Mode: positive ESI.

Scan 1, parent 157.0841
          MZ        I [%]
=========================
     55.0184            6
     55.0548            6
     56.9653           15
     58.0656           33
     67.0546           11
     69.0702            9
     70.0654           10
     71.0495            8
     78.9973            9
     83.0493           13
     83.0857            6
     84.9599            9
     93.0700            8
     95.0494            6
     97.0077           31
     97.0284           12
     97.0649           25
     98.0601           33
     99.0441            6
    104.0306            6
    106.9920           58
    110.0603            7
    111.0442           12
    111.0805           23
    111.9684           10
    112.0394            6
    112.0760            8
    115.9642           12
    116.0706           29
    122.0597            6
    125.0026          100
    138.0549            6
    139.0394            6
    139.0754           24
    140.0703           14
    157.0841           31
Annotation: Fragments with one fitting formula: 116.0706 C5H10NO2+, 112.0760 C6H10NO+, 112.0394 C5H6NO2+, 110.0603 C6H8NO+, 93.0700 C7H9+, 83.0857 C6H11+, 83.0493 C5H7O+. Eluted at 25 s.

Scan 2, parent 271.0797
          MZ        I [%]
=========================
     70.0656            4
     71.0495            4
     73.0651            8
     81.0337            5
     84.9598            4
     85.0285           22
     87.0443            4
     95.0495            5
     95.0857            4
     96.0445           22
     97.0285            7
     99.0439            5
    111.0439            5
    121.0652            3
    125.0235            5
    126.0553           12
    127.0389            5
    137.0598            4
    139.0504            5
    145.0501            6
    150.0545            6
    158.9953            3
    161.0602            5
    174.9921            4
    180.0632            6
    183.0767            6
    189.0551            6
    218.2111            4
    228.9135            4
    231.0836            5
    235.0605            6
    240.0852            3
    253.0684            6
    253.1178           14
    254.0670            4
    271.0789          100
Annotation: Mass differences fit H2O to 253.0684. Fragments with one fitting formula: 139.0504 C6H7N2O2+, 126.0553 C6H8NO2+, 121.0652 C8H9O+, 95.0857 C7H11+, 95.0495 C6H7O+, 87.0443 C4H7O2+, 85.0285 C4H5O2+, 81.0337 C5H5O+, 73.0651 C4H9O+, 71.0495 C4H7O+, 70.0656 C4H8N+. Possible markers: 70.0656 (proline immonium). Eluted at 26 s.

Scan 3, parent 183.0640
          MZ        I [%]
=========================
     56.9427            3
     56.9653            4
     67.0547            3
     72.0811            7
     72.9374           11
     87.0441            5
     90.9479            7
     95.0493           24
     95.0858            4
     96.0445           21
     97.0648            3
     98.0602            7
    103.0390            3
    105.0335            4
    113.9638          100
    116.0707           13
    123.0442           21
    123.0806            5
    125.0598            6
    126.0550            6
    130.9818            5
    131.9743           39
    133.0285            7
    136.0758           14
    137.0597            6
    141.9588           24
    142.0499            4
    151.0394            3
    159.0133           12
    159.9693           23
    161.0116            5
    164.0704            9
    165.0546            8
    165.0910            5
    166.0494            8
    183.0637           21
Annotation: Ion formula probably C9H11O4+. A better scan would help confirm this. Much of the strong signal is not assigned to this ion. Eluted at 25 s.

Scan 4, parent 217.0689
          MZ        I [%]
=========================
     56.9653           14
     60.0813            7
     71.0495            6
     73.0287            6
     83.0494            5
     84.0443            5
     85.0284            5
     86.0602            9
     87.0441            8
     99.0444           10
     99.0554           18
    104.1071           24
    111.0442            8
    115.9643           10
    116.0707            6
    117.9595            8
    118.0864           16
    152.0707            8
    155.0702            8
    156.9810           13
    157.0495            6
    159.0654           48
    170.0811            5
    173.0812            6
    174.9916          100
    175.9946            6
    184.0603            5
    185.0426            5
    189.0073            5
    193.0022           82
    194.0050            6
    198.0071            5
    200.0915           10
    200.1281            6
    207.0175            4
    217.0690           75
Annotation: Composition C7H14NaO6+; not identified further. A better scan would help confirm this. Much of the strong signal is not assigned to this ion. Eluted at 23 s.

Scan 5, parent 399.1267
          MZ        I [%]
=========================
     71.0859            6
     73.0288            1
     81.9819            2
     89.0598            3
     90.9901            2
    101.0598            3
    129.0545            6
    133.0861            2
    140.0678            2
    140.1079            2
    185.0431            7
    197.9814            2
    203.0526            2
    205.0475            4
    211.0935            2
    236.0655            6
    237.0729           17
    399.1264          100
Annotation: Likely formula C16H24O10 ([M+Na]+, ion C16H24NaO10+). (p = 0.77). Eluted at 26 s.
Fragment ions: 399.1264 C16H24NaO10+ (precursor); 237.0729 C10H14NaO5+; 236.0655 C10H13NaO5+•; 211.0935 C9H16NaO4+; 205.0475 C9H10NaO4+; 203.0526 C6H12NaO6+; 185.0431 C6H10NaO5+; 133.0861 C6H13O3+; 129.0545 C6H9O3+; 101.0598 C5H9O2+; 89.0598 C4H9O2+; 73.0288 C3H5O2+; 71.0859 C5H11+

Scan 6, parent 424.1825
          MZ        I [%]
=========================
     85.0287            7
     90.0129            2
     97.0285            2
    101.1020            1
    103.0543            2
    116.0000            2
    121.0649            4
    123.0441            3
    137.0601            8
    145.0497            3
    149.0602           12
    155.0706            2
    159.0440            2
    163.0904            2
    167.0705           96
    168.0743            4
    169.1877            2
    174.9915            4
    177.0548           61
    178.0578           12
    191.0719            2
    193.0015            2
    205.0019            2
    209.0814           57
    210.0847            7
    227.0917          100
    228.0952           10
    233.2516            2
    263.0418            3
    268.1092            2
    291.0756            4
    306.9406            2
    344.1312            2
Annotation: [M+NH4]+ of C17H26O11; a weak lead is COc1cc(C(O)C(CO)OC2OC(CO)C(O)C(O)C2O)cc(OC)c1O or something close to it. (p = 0.51). Eluted at 24 s.
Fragment ions: 227.0917 C11H15O5+; 209.0814 C11H13O4+; 177.0548 C10H9O3+; 167.0705 C9H11O3+; 149.0602 C9H9O2+; 137.0601 C8H9O2+; 85.0287 C4H5O2+
Structure candidates for C17H26O11 [M+NH4]+, most likely first: COc1cc(C(O)C(O)CO)cc(OC)c1OC1OC(CO)C(O)C(O)C1O (0.15); COc1cc(C(O)C(CO)OC2OC(CO)C(O)C(O)C2O)cc(OC)c1O (0.13); COc1cc(C(OC2OC(CO)C(O)C(O)C2O)C(O)CO)cc(OC)c1O (0.12); COc1cc(C(O)C(O)COC2OC(CO)C(O)C(O)C2O)cc(OC)c1O (0.03); something else (0.57)

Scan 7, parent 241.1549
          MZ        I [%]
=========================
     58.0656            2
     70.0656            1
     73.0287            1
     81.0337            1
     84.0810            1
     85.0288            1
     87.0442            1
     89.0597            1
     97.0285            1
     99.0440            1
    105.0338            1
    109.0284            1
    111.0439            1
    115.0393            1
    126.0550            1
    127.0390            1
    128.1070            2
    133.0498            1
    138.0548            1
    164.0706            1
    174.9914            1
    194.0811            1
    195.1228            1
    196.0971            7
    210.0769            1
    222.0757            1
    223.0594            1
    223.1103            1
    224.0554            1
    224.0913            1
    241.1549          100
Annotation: Ion formula probably C12H21N2O3+. (p = 0.63). Eluted at 23 s.
Fragment ions: 241.1549 C12H21N2O3+ (precursor); 196.0971 C10H14NO3+ loss of C2H7N; 164.0706 C9H10NO2+ loss of C3H11NO; 138.0548 C7H8NO2+; 128.1070 C7H14NO+; 127.0390 C6H7O3+; 126.0550 C6H8NO2+; 115.0393 C5H7O3+; 111.0439 C6H7O2+; 109.0284 C6H5O2+; 105.0338 C7H5O+; 99.0440 C5H7O2+; 97.0285 C5H5O2+; 87.0442 C4H7O2+; 85.0288 C4H5O2+; 84.0810 C5H10N+; 81.0337 C5H5O+; 73.0287 C3H5O2+; 70.0656 C4H8N+; 58.0656 C3H8N+

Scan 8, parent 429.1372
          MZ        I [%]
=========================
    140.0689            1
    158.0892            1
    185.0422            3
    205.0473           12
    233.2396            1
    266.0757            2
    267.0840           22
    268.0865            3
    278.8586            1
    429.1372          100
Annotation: [M+Na]+ of C17H26O11; a weak lead is COc1cc(C(O)C(O)CO)cc(OC)c1OC1OC(CO)C(O)C(O)C1O or something close to it. Likely class: Organooxygen compounds. (p = 0.69). Eluted at 23 s.
Fragment ions: 429.1372 C17H26NaO11+ (precursor); 267.0840 C11H16NaO6+; 266.0757 C11H15NaO6+•; 205.0473 C9H10NaO4+; 185.0422 C6H10NaO5+
Structure candidates for C17H26O11 [M+Na]+, most likely first: COc1cc(C(O)C(O)CO)cc(OC)c1OC1OC(CO)C(O)C(O)C1O (0.69); something else (0.31)

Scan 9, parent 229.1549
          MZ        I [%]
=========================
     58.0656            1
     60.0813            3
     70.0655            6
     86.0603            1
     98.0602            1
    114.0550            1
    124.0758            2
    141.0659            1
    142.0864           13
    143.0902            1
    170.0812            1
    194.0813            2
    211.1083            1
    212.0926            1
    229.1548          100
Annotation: [M]+ of C11H21N2O3; best candidate, uncertain: Tmap, CC(C(=O)N1CCCC1C(=O)[O-])[N+](C)(C)C. Likely class: Carboxylic acids and derivatives. (p = 0.70). Eluted at 22 s.
Fragment ions: 229.1548 C11H21N2O3+ (precursor); 170.0812 C8H12NO3+ loss of C3H9N; 142.0864 C7H12NO2+ loss of C4H9NO; 141.0659 C6H9N2O2+ loss of C5H12O; 124.0758 C7H10NO+; 114.0550 C5H8NO2+; 98.0602 C5H8NO+; 86.0603 C4H8NO+; 70.0655 C4H8N+; 60.0813 C3H10N+; 58.0656 C3H8N+
Structure candidates for C11H20N2O3 [M]+, most likely first: Tmap, CC(C(=O)N1CCCC1C(=O)[O-])[N+](C)(C)C (0.70); something else (0.30)

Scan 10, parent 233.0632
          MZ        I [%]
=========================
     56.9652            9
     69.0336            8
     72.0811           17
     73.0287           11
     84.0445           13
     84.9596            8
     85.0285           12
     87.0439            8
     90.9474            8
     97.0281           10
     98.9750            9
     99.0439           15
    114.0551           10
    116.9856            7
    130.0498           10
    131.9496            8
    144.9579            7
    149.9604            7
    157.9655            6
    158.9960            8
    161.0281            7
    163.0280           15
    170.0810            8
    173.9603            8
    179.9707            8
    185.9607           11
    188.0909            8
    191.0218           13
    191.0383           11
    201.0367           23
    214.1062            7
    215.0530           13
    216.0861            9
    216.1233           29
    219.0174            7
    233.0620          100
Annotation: Composition C7H14NaO7+; not identified further. A better scan would help confirm this. Eluted at 21 s.

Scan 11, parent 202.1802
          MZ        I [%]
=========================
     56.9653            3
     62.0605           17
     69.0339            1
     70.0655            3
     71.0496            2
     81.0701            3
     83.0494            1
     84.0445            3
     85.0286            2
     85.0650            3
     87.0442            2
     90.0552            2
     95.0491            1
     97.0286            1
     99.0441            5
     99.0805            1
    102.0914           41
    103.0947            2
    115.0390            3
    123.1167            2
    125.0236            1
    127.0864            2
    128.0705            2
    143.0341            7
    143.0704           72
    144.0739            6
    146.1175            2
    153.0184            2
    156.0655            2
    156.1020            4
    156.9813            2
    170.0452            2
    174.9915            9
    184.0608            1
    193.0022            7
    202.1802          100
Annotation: Likely formula C11H23NO2 ([M+H]+, ion C11H24NO2+). Eluted at 23 s.

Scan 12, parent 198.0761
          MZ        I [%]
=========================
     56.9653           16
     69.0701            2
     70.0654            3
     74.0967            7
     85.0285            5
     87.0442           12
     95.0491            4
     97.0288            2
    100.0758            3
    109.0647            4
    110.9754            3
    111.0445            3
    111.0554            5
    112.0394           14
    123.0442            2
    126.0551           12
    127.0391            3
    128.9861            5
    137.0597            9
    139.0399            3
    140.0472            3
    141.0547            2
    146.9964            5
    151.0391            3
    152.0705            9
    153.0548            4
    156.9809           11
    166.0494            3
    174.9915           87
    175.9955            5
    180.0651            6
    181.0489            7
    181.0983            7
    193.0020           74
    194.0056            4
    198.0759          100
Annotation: Likely calcium adduct ion: CaC3H16N3O4+. (p = 0.56). Eluted at 24 s.

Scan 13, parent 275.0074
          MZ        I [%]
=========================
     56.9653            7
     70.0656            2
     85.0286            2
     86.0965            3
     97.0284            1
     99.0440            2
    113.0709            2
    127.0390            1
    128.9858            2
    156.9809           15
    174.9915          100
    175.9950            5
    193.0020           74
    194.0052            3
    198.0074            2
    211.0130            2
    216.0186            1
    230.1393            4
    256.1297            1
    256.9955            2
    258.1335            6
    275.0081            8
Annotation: Likely metal adduct ion. (p = 0.89). Eluted at 24 s.

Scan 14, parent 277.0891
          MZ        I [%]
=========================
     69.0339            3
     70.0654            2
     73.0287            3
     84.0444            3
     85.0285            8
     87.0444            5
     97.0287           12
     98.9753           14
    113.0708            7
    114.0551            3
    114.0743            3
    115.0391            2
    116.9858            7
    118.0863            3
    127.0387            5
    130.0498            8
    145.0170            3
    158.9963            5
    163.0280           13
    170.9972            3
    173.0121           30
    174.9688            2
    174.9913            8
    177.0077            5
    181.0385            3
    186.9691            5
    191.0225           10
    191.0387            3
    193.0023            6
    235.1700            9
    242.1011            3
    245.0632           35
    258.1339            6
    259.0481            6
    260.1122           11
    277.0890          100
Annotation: Likely metal adduct ion. (p = 0.61). Eluted at 21 s.

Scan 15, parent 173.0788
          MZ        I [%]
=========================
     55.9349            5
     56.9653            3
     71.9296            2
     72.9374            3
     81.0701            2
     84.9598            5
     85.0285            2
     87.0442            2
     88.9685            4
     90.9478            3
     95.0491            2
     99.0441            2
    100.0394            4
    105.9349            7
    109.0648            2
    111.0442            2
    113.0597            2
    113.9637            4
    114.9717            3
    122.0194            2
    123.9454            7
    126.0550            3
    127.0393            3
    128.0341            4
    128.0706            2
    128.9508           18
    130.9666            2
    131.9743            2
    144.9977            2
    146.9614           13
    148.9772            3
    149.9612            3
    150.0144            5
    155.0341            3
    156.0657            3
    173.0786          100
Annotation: Ion formula probably C6H14NaO4+. A better scan would help confirm this. Eluted at 24 s.

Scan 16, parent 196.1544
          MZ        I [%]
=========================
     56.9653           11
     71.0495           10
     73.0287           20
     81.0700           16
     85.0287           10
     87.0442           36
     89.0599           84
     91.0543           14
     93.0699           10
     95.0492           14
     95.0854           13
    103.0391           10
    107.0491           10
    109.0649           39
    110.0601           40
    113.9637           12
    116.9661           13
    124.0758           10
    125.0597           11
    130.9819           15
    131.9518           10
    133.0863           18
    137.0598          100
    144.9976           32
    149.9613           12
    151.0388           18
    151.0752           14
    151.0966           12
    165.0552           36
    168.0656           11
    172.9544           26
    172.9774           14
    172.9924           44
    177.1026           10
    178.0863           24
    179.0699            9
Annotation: Ion formula probably C8H22NO4+. Eluted at 26 s.

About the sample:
Organism: Homo sapiens
Instrument: Q Exactive
Run details: method: C18 reverse phase, positive ESI, Q Exactive; time: day 4; extract: ethanol-water (9:1); material: arm skin swab
